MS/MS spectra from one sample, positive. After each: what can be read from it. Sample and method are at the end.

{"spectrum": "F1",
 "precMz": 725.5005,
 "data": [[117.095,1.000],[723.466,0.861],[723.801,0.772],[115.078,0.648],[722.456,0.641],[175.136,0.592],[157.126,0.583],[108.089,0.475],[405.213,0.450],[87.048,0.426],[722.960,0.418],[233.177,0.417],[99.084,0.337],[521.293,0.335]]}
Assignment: Not annotated. Retention time: 504 s.

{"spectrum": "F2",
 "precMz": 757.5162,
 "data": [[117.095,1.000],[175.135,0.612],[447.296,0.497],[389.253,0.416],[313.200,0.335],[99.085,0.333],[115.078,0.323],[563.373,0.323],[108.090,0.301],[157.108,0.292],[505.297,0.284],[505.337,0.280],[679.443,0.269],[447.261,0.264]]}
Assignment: Unassigned. Retention time: 542 s.

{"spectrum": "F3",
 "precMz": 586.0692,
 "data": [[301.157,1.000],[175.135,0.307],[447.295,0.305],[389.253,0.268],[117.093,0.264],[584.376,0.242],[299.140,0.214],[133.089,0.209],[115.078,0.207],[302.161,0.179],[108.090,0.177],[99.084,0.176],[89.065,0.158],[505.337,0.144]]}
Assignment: No confident match or formula. Retention time: 549 s.

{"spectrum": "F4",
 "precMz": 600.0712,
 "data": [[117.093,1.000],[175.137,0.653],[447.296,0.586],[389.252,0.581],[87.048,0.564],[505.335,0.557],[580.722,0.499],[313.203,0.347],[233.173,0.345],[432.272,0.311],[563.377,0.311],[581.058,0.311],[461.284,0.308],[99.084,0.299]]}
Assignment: Unknown. Retention time: 565 s.

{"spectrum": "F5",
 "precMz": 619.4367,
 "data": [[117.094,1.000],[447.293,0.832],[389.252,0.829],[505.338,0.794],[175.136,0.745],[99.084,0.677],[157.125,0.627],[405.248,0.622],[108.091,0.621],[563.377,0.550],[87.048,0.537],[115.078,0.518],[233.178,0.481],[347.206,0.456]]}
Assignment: Neutral losses: C4H8 to 563.377. Retention time: 596 s.

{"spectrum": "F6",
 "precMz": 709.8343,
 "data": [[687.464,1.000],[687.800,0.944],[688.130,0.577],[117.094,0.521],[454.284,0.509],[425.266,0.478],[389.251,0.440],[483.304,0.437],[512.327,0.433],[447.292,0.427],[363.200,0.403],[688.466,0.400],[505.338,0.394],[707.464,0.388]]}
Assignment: Unknown. Retention time: 613 s.

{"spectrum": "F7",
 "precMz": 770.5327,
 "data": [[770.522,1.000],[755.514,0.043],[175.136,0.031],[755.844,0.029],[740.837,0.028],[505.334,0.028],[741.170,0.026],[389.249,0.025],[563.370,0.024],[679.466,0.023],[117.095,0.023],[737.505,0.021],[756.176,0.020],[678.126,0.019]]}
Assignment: Neutral losses: C3H9NO2 to 679.466. Retention time: 637 s.

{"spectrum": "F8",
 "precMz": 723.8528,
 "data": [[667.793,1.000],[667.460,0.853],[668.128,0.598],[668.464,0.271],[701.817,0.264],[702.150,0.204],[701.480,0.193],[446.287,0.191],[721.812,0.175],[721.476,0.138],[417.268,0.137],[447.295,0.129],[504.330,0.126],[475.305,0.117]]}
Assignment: Neutral losses: C4H8 to 667.793. Retention time: 661 s.

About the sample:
Organism or sample type: Mus musculus
MS platform: impact
Treatment: Trypanosoma cruzi infection (CL+Luc)
Health: Chagas disease (infected)
Latitude and longitude as deposited: 32.84 N, 117.26 W
Material: feces
Method: LC-MS C18 positive ESI, maXis Impact
Infection phase: post
Time: day 64 post-infection
Extract: 50% methanol
MassIVE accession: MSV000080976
